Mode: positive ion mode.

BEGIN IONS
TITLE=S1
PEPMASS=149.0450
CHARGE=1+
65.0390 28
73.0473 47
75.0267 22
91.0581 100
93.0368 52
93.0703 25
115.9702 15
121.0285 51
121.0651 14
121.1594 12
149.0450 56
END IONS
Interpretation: Ion formula probably C5H9O5+. A better scan would help confirm this. Much of the strong signal is not assigned to this ion. RT 3.5 min.

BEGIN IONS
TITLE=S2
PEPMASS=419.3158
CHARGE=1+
57.0706 53 C4H9+
71.0861 100 C5H11+
74.0969 10
85.1017 46 C6H13+
149.0235 80 C8H5O3+
317.1408 5
END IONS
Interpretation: C26H43O4+; most likely C26H42O4 as [M+H]+. No structure assigned. (p = 0.98). RT 3.6 min.
Ranked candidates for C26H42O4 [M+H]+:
  Diisononyl phthalate, CC(C)CCCCCCOC(=O)c1ccccc1C(=O)OCCCCCCC(C)C 0.30
  Bis(3,5,5-trimethylhexyl) phthalate, CC(CCOC(=O)c1ccccc1C(=O)OCCC(C)CC(C)(C)C)CC(C)(C)C 0.05
  bis(2,4-dimethylheptyl) benzene-1,2-dicarboxylate, CCCC(C)CC(C)COC(=O)c1ccccc1C(=O)OCC(C)CC(C)CCC 0.03
  not listed 0.62

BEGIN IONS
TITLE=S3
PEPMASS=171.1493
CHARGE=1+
55.0549 13 C4H7+
69.0705 3
72.0450 84 C3H6NO+ (C6H13N lost)
83.0861 28 C6H11+ (C3H8N2O lost)
89.0714 100 C3H9N2O+ (C6H10 lost)
100.1123 14 C6H14N+ (C3H5NO lost)
125.0965 6 C8H13O+ (CH6N2 lost)
171.1492 91 C9H19N2O+ (precursor)
END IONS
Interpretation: C9H19N2O+; most likely C9H18N2O as [M+H]+. No structure assigned. (p = 0.89). RT 3.6 min.
Ranked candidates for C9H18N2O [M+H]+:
  3-Cyclohexyl-1,1-dimethylurea, CN(C)C(=O)NC1CCCCC1 0.28
  not listed 0.72

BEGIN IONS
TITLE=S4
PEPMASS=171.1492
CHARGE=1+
55.0549 12 C4H7+
69.0704 4 C5H9+
72.0450 87 C3H6NO+ (C6H13N lost)
83.0860 31 C6H11+ (C3H8N2O lost)
89.0714 100 C3H9N2O+ (C6H10 lost)
100.1127 12 C6H14N+ (C3H5NO lost)
171.1491 89 C9H19N2O+ (precursor)
END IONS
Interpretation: C9H19N2O+; most likely C9H18N2O as [M+H]+. No structure assigned. (p = 0.89). RT 3.8 min.
Ranked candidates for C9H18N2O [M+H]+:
  3-Cyclohexyl-1,1-dimethylurea, CN(C)C(=O)NC1CCCCC1 0.28
  not listed 0.72

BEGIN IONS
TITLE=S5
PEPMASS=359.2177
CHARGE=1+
57.0705 13 C4H9+
61.0113 100
69.0706 19 C5H9+
70.0659 6 C4H8N+
74.0243 7 C2H4NO2+
74.0972 9 C4H12N+
85.0654 14 C5H9O+
86.0970 87 C5H12N+
88.0399 18 C3H6NO2+
114.0554 76 C5H8NO2+
116.0349 8 C4H6NO3+
120.0806 5 C8H10N+
134.0449 29 C4H8NO4+
140.0716 6 C7H10NO2+
152.0706 17 C8H10NO2+
182.1177 59 C10H16NO2+
198.1486 12 C11H20NO2+
200.0731 25
218.8073 42
228.0689 17
228.1223 45
265.1549 12 C14H21N2O3+ (C3H10O3 lost)
301.6842 5
303.3195 6
347.3238 5
END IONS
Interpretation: C17H31N2O6+; most likely C17H30N2O6 as [M+H]+. No structure assigned. A better scan would help confirm this. (p = 0.92). RT 3.7 min.
Ranked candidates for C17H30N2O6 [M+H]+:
  CCC(C)C(NC(=O)CCCC(=O)NC(C(=O)O)C(C)CC)C(=O)O (in silico) 0.12
  CCC(C)C(NC(=O)C(NC(=O)CCCC(=O)O)C(C)CC)C(=O)O (in silico) 0.07
  not listed 0.81

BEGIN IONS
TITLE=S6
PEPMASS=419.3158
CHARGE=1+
57.0705 53 C4H9+
71.0861 100 C5H11+
74.0969 14
85.1015 42 C6H13+
86.0966 4
149.0234 85 C8H5O3+
260.0916 4
END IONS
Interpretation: C26H43O4+; most likely C26H42O4 as [M+H]+. No structure assigned. (p = 0.97). RT 3.7 min.
Ranked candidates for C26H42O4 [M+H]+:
  Diisononyl phthalate, CC(C)CCCCCCOC(=O)c1ccccc1C(=O)OCCCCCCC(C)C 0.30
  Bis(3,5,5-trimethylhexyl) phthalate, CC(CCOC(=O)c1ccccc1C(=O)OCCC(C)CC(C)(C)C)CC(C)(C)C 0.05
  bis(2,4-dimethylheptyl) benzene-1,2-dicarboxylate, CCCC(C)CC(C)COC(=O)c1ccccc1C(=O)OCC(C)CC(C)CCC 0.03
  not listed 0.62

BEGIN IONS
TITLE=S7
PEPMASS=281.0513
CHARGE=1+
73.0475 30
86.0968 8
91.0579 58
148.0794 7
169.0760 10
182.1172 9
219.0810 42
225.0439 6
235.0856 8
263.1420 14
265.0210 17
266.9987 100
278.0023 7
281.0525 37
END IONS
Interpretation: Reads as siloxane background ion. (p = 0.95). RT 3.8 min.

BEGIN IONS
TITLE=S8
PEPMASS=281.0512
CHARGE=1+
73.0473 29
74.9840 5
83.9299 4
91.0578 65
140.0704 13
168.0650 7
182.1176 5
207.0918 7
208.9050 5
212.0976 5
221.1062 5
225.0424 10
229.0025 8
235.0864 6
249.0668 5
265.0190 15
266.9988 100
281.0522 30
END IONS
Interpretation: Reads as siloxane background ion. (p = 0.95). RT 3.7 min.

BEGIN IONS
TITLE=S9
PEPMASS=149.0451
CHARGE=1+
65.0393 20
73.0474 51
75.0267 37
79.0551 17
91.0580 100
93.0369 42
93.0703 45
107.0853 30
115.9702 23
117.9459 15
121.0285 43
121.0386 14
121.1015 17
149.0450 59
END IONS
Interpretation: Unassigned. RT 3.6 min.

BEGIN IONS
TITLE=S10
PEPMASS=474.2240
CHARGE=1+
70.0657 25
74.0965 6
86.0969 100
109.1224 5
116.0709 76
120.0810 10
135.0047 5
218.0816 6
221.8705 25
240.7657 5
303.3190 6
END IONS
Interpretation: Small ions: 120.0810 C8H10N+, 116.0709 C5H10NO2+, 86.0969 C5H12N+, 74.0965 C4H12N+, 70.0657 C4H8N+. Possible markers: 86.0969 (leucine or isoleucine immonium), 70.0657 (proline immonium). Formula candidates: C24H32N3O7+ 0.30. RT 3.6 min.

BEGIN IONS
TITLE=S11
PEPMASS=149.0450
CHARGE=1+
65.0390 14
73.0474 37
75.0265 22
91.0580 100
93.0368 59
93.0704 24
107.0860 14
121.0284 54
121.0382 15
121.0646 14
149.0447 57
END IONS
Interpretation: Ion formula probably C5H9O5+. A better scan would help confirm this. Much of the strong signal is not assigned to this ion. RT 3.8 min.

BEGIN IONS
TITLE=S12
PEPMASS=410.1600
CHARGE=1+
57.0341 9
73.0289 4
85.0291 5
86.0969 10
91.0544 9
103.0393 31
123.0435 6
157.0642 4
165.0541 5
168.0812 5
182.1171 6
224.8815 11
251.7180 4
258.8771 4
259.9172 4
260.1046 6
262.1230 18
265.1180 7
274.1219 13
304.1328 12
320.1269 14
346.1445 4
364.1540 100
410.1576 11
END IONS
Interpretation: Ion formula probably C23H24NO6+. RT 3.6 min.

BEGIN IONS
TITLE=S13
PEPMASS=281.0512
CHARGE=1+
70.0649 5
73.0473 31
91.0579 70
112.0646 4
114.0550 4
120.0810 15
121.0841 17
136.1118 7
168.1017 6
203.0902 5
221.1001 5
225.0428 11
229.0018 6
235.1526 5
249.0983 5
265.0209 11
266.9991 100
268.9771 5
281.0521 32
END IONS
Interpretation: Reads as siloxane background ion. (p = 0.95). RT 3.6 min.

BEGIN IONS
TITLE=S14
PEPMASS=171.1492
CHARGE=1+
55.0550 15 C4H7+
72.0450 84 C3H6NO+ (C6H13N lost)
83.0862 25 C6H11+ (C3H8N2O lost)
89.0714 100 C3H9N2O+ (C6H10 lost)
100.1127 13 C6H14N+ (C3H5NO lost)
125.0963 7 C8H13O+ (CH6N2 lost)
143.0857 5
171.1492 86 C9H19N2O+ (precursor)
END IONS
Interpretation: C9H19N2O+; most likely C9H18N2O as [M+H]+. No structure assigned. (p = 0.89). RT 3.5 min.
Ranked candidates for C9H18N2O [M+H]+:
  3-Cyclohexyl-1,1-dimethylurea, CN(C)C(=O)NC1CCCCC1 0.28
  not listed 0.72

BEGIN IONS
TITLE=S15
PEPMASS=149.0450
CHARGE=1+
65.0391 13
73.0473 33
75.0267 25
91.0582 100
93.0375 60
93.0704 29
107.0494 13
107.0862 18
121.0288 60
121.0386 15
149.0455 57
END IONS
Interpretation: Ion formula probably C5H9O5+. A better scan would help confirm this. Much of the strong signal is not assigned to this ion. RT 3.7 min.

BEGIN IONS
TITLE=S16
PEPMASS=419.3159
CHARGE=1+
57.0706 49 C4H9+
71.0862 100 C5H11+
74.0970 20
74.9049 4
79.0550 4
85.1017 43 C6H13+
86.0969 6
92.1124 3
101.9394 4
103.0395 4
133.1384 4
149.0236 88 C8H5O3+
220.7895 8
220.8154 11
280.0312 4
346.1663 5
END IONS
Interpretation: C26H43O4+; most likely C26H42O4 as [M+H]+. No structure assigned. (p = 0.95). RT 3.8 min.
Ranked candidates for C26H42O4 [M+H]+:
  Diisononyl phthalate, CC(C)CCCCCCOC(=O)c1ccccc1C(=O)OCCCCCCC(C)C 0.30
  Bis(3,5,5-trimethylhexyl) phthalate, CC(CCOC(=O)c1ccccc1C(=O)OCCC(C)CC(C)(C)C)CC(C)(C)C 0.05
  bis(2,4-dimethylheptyl) benzene-1,2-dicarboxylate, CCCC(C)CC(C)COC(=O)c1ccccc1C(=O)OCC(C)CC(C)CCC 0.03
  not listed 0.62

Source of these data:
The study covers: Botrytis cinerea, Bacillus subtilis
Instrument: Q Exactive HF
Study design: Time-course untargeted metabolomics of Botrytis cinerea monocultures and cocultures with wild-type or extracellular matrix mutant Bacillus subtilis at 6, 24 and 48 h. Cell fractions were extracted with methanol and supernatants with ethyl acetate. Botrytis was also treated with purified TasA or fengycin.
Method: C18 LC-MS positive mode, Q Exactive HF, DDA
Study: Botrytis-Bacillus - Interaction
